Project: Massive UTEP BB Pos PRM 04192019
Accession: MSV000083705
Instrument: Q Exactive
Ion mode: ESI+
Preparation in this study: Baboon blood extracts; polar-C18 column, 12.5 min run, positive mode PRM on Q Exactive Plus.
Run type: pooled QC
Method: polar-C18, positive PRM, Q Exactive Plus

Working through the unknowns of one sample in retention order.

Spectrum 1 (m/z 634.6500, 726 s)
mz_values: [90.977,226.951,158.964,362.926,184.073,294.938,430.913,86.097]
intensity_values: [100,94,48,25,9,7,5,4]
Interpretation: Likely inorganic or metal-containing ion.

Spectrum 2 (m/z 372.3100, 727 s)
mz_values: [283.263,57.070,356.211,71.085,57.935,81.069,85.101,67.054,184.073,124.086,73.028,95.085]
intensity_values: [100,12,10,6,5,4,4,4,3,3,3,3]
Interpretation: Best ion formula, uncertain: C21H42NO4+.
Peaks:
  m/z 57.070 C4H9+
  m/z 71.085 C5H11+
  m/z 81.069 C6H9+
  m/z 283.263 C18H35O2+

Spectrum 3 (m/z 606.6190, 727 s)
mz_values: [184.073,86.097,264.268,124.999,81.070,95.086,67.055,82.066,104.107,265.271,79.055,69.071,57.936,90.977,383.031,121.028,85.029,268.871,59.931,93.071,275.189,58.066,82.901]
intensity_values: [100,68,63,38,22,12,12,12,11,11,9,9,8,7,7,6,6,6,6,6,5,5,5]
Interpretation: By mass alone: 104.107 C5H14NO+, 95.086 C7H11+, 93.071 C7H9+, 86.097 C5H12N+, 85.029 C4H5O2+, 82.066 C5H8N+, 81.070 C6H9+, 79.055 C6H7+, 69.071 C5H9+, 67.055 C5H7+, 58.066 C3H8N+.

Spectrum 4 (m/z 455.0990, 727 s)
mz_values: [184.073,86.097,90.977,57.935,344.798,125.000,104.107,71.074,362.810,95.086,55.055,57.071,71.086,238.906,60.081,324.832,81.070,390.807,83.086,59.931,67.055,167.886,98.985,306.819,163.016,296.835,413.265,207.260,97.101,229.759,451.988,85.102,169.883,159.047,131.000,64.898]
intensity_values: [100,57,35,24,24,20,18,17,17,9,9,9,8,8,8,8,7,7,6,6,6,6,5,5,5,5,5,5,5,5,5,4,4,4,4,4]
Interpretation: Likely inorganic or metal-containing ion. This scan alone may not settle the call.

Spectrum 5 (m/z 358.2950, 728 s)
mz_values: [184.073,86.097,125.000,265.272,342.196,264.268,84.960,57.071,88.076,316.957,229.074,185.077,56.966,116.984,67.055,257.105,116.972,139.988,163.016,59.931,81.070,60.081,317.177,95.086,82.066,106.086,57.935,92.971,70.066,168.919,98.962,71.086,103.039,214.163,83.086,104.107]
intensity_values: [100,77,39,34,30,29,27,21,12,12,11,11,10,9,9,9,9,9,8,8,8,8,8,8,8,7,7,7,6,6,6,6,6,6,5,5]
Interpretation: By mass alone: 106.086 C4H12NO2+, 104.107 C5H14NO+, 103.039 C4H7O3+, 95.086 C7H11+, 88.076 C4H10NO+, 86.097 C5H12N+, 83.086 C6H11+, 82.066 C5H8N+, 81.070 C6H9+, 71.086 C5H11+, 70.066 C4H8N+, 67.055 C5H7+, 60.081 C3H10N+, 57.071 C4H9+.

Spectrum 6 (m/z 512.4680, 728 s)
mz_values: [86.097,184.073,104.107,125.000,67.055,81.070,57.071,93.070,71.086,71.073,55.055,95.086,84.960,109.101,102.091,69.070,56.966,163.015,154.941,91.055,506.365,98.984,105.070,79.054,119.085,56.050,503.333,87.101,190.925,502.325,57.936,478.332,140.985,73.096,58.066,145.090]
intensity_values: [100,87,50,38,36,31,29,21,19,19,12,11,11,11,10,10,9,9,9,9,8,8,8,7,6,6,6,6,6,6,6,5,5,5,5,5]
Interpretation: By mass alone: 109.101 C8H13+, 105.070 C8H9+, 104.107 C5H14NO+, 95.086 C7H11+, 93.070 C7H9+, 91.055 C7H7+, 86.097 C5H12N+, 81.070 C6H9+, 79.054 C6H7+, 71.086 C5H11+, 69.070 C5H9+, 67.055 C5H7+, 57.071 C4H9+, 56.050 C3H6N+, 55.055 C4H7+.

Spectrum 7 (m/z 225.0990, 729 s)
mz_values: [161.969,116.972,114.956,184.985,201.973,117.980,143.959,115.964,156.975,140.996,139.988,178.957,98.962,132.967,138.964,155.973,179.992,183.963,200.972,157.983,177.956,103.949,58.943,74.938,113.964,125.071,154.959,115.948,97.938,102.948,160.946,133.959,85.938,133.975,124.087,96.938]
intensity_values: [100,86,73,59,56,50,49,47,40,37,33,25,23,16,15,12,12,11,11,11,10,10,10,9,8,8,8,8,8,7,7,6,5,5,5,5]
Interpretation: Likely inorganic or metal-containing ion. This scan alone may not settle the call.

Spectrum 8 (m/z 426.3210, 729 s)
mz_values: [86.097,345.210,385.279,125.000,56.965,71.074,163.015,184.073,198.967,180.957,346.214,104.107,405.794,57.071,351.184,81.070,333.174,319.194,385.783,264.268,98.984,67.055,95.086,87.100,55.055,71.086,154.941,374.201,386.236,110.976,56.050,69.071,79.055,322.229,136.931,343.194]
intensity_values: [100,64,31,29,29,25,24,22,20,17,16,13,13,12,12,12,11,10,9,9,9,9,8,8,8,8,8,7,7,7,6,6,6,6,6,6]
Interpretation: By mass alone: 104.107 C5H14NO+, 95.086 C7H11+, 86.097 C5H12N+, 81.070 C6H9+, 79.055 C6H7+, 71.086 C5H11+, 69.071 C5H9+, 67.055 C5H7+, 57.071 C4H9+, 56.050 C3H6N+, 55.055 C4H7+.

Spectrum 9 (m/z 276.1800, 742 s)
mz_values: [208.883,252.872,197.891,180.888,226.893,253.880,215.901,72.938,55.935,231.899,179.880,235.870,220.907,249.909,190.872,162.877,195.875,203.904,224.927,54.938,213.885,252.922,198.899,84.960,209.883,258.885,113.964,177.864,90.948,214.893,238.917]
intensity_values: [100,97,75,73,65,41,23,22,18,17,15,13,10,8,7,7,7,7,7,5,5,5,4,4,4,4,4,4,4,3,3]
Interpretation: Likely inorganic or metal-containing ion.
